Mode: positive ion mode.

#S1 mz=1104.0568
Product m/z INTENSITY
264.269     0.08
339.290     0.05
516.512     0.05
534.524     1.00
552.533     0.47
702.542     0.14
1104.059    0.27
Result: Peaks explained: 339.290 C21H39O3+, 264.269 C18H34N+. Best ion formula, uncertain: C70H139N2O6+. Much of the strong signal is not assigned to this ion. Eluted at 7.2 min.

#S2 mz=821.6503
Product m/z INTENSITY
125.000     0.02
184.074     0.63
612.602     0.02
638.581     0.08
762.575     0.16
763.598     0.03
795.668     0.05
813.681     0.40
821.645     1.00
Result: Mass differences fit C3H9N to 762.575. Best ion formula, uncertain: C46H91N2NaO6P+. Class: Sphingolipids. Eluted at 7.8 min.

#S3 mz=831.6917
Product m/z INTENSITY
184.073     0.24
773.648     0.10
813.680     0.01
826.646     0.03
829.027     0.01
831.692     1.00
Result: Tentatively the lipid SM 42:1;O3 (C47H95N2O7P, [M+H]+). A better scan would help confirm this. Eluted at 7.5 min.

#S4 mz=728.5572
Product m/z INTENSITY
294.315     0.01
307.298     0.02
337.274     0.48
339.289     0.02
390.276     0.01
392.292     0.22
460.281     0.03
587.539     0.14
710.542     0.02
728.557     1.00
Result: Mass differences fit C2H8NO4P to 587.539. Tentatively the lipid PE O-36:3 (C41H78NO7P, [M+H]+). Eluted at 7.4 min.

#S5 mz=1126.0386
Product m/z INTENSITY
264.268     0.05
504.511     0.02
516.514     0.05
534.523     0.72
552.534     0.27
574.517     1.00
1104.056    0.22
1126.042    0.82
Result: Best ion formula, uncertain: C70H138N2NaO6+. Much of the strong signal is not assigned to this ion. Eluted at 7.2 min.

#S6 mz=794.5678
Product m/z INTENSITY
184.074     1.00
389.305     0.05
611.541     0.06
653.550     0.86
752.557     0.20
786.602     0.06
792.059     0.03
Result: Mass differences fit C2H2O to 752.557, C2H8NO4P to 653.550. Assigned ions: 752.557 C43H79NO7P+, 611.541 C41H71O3+, 389.305 C25H41O3+, 184.074 C5H15NO4P+. Best ion formula, uncertain: C45H81NO8P+. Class: Glycerophospholipids. Eluted at 7.1 min.

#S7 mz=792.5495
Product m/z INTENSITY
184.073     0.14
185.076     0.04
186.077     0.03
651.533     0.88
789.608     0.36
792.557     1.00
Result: Mass differences fit C2H8NO4P to 651.533. Best ion formula, uncertain: C45H79NO8P+. Eluted at 6.9 min.

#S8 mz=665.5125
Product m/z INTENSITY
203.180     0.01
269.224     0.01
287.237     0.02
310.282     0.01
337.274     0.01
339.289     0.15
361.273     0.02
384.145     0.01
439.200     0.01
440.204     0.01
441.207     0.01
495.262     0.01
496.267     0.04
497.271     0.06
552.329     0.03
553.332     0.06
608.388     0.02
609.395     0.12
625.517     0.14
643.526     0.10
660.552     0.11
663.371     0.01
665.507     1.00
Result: Best ion formula, uncertain: C41H70NaO5+. Eluted at 7.7 min.

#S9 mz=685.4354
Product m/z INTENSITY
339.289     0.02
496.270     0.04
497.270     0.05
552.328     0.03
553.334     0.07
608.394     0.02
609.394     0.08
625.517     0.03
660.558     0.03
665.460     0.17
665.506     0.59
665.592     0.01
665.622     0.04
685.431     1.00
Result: The ion is C42H63NaO4P+. A better scan would help confirm this. Eluted at 7.7 min.

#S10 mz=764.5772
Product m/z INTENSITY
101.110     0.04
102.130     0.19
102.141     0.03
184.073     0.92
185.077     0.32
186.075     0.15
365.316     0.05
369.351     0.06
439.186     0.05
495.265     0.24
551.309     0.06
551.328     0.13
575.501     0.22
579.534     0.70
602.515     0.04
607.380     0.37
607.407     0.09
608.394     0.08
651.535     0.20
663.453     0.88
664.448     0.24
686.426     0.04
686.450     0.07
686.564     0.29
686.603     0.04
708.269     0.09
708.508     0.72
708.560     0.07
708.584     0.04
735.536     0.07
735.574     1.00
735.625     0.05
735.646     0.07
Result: Tentatively the lipid PS O-35:0 (C41H82NO9P, [M+H]+). Eluted at 7.7 min.

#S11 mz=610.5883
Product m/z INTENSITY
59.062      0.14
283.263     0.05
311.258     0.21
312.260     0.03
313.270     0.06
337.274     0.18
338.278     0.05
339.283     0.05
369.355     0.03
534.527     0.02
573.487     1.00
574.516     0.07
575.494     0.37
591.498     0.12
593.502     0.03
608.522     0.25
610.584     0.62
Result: Reads as inorganic or metal-containing ion. A better scan would help confirm this. Eluted at 7.2 min.

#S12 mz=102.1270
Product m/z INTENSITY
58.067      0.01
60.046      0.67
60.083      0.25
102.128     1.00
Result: Best ion formula, uncertain: C6H16N+. Eluted at 7.6 min.

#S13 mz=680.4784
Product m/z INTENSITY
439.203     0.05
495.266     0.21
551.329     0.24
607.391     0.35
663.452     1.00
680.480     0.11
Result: Mass differences fit NH3 to 663.452. Likely Tris(2,4-di-tert-butylphenyl)phosphate, CC(C)(C)c1ccc(OP(=O)(Oc2ccc(C(C)(C)C)cc2C(C)(C)C)Oc2ccc(C(C)(C)C)cc2C(C)(C)C)c(C(C)(C)C)c1 (C42H63O4P, [M+NH4]+). Class: Organic phosphoric acids and derivatives. Eluted at 7.7 min.
Ranked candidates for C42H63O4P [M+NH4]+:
  Tris(2,4-di-tert-butylphenyl)phosphate, CC(C)(C)c1ccc(OP(=O)(Oc2ccc(C(C)(C)C)cc2C(C)(C)C)Oc2ccc(C(C)(C)C)cc2C(C)(C)C)c(C(C)(C)C)c1: 73%
  tris(3,5-ditert-butylphenyl) phosphate, CC(C)(C)c1cc(OP(=O)(Oc2cc(C(C)(C)C)cc(C(C)(C)C)c2)Oc2cc(C(C)(C)C)cc(C(C)(C)C)c2)cc(C(C)(C)C)c1: 4%
  something else: 23%

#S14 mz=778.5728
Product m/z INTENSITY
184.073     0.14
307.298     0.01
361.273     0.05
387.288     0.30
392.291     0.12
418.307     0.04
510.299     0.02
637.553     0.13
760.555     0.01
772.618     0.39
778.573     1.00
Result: Mass differences fit C2H8NO4P to 637.553. The ion is C45H81NO7P+. Class: Glycerophospholipids. Eluted at 7.4 min.

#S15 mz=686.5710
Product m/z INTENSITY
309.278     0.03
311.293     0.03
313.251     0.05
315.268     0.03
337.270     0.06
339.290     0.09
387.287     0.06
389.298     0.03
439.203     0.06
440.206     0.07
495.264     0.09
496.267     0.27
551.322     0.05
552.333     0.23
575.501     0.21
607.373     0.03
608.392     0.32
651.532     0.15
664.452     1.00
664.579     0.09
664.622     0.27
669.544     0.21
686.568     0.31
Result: Mass differences fit NH3 to 669.544. The ion is C43H76NO5+. Much of the strong signal is not assigned to this ion. Eluted at 7.7 min.

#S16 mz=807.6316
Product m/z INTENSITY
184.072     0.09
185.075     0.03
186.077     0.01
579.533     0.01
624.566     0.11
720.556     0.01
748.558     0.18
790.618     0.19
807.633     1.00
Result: Mass differences fit C3H9N to 748.558. The ion is C45H89N2NaO6P+. Eluted at 7.4 min.

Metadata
Run type: pooled QC
Project: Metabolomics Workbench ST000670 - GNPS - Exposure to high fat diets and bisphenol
